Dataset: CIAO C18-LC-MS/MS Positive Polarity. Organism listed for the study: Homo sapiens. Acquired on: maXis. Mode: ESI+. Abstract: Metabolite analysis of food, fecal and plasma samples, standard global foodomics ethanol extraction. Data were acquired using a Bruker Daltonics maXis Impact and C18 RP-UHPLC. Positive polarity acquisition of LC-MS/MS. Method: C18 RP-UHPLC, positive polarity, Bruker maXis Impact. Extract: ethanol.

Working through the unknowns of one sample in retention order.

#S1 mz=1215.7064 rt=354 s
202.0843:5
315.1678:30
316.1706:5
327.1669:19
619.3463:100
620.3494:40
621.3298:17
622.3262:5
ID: Ion formula probably C66H96N8NaO12+. Much of the strong signal is not assigned to this ion.

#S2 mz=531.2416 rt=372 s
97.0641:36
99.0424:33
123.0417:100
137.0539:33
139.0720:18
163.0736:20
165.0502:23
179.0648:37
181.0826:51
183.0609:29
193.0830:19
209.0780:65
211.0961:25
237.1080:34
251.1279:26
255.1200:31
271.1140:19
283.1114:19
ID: Low-mass fragments fit 97.0641 C6H9O+. No formula scored well. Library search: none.

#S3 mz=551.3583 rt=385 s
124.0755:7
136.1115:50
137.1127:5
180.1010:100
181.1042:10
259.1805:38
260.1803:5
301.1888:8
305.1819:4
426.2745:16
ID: Low-mass fragments fit 136.1115 C9H14N+, 124.0755 C7H10NO+. No formula scored well. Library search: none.

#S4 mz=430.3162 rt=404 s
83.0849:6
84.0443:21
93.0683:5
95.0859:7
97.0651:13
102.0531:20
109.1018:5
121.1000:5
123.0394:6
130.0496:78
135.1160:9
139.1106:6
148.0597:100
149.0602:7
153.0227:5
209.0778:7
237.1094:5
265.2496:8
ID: Tentatively 2-(12-hydroxyoctadecanoylamino)pentanedioic acid, CCCCCCC(O)CCCCCCCCCCC(=O)NC(CCC(=O)O)C(=O)O or a related isomer (C23H43NO6, [M+H]+). Class: Carboxylic acids and derivatives.
Possible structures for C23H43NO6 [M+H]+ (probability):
2-(12-hydroxyoctadecanoylamino)pentanedioic acid, CCCCCCC(O)CCCCCCCCCCC(=O)NC(CCC(=O)O)C(=O)O (0.33)
3-hydroxyoctadecanoyl glutamic acid, CCCCCCCCCCCCCCCC(O)CC(=O)NC(CCC(=O)O)C(=O)O (in silico) (0.06)
other (0.61)
Annotated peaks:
m/z 83.0849 C6H11+
m/z 84.0443 C4H6NO+
m/z 95.0859 C7H11+
m/z 97.0651 C6H9O+
m/z 121.1000 C9H13+
m/z 130.0496 C5H8NO3+
m/z 135.1160 C10H15+
m/z 139.1106 C9H15O+
m/z 148.0597 C5H10NO4+

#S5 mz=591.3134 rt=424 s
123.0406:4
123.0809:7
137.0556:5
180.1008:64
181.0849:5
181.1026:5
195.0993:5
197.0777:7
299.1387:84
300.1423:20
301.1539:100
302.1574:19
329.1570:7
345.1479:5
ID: No formula scored well. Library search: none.

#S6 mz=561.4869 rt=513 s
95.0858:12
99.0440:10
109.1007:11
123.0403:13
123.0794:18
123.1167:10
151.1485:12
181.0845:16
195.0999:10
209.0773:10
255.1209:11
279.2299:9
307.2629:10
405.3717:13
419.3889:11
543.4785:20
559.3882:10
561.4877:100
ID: Ion formula probably C36H65O4+.

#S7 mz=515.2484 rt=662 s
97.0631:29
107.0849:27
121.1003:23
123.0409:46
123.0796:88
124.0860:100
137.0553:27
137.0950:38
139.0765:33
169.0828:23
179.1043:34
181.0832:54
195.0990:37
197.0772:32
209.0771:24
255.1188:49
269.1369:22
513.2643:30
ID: Low-mass fragments fit 137.0950 C9H13O+, 124.0860 C6H10N3+, 121.1003 C9H13+, 107.0849 C8H11+. No formula scored well. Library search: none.
